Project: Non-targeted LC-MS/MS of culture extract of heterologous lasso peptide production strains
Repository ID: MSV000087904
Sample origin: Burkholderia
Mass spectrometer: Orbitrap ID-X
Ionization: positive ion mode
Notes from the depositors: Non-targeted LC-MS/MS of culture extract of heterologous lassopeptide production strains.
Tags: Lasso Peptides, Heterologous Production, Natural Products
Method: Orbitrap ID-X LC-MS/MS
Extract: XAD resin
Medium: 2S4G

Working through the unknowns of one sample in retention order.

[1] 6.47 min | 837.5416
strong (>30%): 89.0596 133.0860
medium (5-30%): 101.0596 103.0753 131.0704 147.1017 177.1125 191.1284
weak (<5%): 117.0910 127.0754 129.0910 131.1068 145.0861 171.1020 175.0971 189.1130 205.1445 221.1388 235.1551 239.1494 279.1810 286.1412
Fragments with one fitting formula: 147.1017 C7H15O3+, 133.0860 C6H13O3+, 131.0704 C6H11O3+, 103.0753 C5H11O2+, 101.0596 C5H9O2+, 89.0596 C4H9O2+. Possible markers: 133.0860 (polyethylene glycol unit), 89.0596 (polyethylene glycol unit).

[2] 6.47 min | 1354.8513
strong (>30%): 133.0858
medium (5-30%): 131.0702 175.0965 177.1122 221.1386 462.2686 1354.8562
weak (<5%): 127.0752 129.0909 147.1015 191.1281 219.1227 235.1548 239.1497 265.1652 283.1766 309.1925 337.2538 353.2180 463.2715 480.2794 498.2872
Fragments with one fitting formula: 133.0858 C6H13O3+, 131.0702 C6H11O3+. Possible markers: 133.0858 (polyethylene glycol unit).

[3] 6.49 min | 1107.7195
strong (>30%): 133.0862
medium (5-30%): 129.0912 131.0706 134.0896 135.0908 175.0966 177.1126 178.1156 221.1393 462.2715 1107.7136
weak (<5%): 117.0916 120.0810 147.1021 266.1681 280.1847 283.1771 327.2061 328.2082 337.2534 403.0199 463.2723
Ion C52H108NaO22+, likely [2M+Na]+ of C26H54O11; structure open. Likely class: Organooxygen compounds. This ion alone may not settle the call. Confidence 0.86.
Assigned peaks: 117.0916 = C6H13O2+; 129.0912 = C7H13O2+; 131.0706 = C6H11O3+; 133.0862 = C6H13O3+; 147.1021 = C7H15O3+; 175.0966 = C8H15O4+; 177.1126 = C8H17O4+; 221.1393 = C10H21O5+; 1107.7136 = C52H108NaO22+ precursor
